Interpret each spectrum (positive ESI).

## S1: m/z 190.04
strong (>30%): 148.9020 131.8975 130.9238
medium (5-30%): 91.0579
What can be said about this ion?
Likely inorganic or metal-containing ion. This scan alone may not settle the call. Eluted at 5.8 min.

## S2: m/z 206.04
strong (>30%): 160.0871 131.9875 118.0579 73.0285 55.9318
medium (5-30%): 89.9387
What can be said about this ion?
Likely siloxane background ion. This scan alone may not settle the call. Eluted at 5.8 min.

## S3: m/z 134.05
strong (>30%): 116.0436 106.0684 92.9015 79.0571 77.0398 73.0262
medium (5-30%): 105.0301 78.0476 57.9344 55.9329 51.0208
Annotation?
Likely inorganic or metal-containing ion. This scan alone may not settle the call. Eluted at 5.8 min.

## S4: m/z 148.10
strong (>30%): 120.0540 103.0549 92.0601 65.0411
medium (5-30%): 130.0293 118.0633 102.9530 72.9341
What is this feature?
Likely inorganic or metal-containing ion. This scan alone may not settle the call. Eluted at 5.8 min.

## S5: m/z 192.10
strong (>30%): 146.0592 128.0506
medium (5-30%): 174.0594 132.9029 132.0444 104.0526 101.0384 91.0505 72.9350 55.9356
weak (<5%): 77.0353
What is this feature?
Likely inorganic or metal-containing ion. This scan alone may not settle the call. Eluted at 5.8 min.

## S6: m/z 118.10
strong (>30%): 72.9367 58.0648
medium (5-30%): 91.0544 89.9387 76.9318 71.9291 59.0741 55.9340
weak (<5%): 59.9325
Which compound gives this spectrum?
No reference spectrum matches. No confident formula. Eluted at 5.8 min.

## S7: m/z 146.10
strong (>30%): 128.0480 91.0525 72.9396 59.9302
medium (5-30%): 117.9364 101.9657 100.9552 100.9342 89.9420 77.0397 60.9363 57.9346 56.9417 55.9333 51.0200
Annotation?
Likely inorganic or metal-containing ion. This scan alone may not settle the call. Eluted at 5.8 min.

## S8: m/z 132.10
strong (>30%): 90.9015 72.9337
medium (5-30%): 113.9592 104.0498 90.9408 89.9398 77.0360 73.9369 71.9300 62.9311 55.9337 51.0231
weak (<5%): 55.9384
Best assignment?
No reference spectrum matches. No confident formula. The spectrum may be mixed. Eluted at 5.8 min.

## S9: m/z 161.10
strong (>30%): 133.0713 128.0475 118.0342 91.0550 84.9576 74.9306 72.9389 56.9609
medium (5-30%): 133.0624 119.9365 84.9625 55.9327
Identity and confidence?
Likely inorganic or metal-containing ion. This scan alone may not settle the call. Eluted at 5.8 min.

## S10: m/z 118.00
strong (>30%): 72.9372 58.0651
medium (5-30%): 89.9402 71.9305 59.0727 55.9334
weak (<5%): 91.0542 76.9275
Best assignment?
Likely inorganic or metal-containing ion. Eluted at 5.9 min.

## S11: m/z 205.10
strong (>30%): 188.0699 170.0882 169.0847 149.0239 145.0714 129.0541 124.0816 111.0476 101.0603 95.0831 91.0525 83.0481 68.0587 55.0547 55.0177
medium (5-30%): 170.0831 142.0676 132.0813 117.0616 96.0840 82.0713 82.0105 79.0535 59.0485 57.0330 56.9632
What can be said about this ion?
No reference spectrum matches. No confident formula. Fragments with one fitting formula: 55.0177 C3H3O+. Eluted at 5.9 min.

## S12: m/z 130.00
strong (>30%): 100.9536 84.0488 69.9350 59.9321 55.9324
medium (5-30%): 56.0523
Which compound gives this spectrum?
Likely inorganic or metal-containing ion. Eluted at 5.9 min.

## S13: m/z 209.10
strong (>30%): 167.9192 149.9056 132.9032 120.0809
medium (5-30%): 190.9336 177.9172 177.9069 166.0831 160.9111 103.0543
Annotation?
Likely inorganic or metal-containing ion. This scan alone may not settle the call. Eluted at 5.9 min.

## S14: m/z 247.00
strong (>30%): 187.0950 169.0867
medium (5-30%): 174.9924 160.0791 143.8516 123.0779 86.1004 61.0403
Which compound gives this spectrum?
Likely inorganic or metal-containing ion. This scan alone may not settle the call. Eluted at 5.9 min.

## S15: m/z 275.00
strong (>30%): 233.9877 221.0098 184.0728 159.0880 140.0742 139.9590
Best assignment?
Likely inorganic or metal-containing ion. This scan alone may not settle the call. Eluted at 5.9 min.

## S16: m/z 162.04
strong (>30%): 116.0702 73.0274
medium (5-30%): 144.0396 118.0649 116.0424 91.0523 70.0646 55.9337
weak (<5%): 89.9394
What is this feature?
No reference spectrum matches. No confident formula. Eluted at 5.9 min.

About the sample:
Organism or sample type: Mus musculus
Acquired on: ABI Sciex 5600 TripleTOF
Treatment: none (chow diet)
Material: serum
Genotype: Ahr heterozygous (Ahr+/-)
Sample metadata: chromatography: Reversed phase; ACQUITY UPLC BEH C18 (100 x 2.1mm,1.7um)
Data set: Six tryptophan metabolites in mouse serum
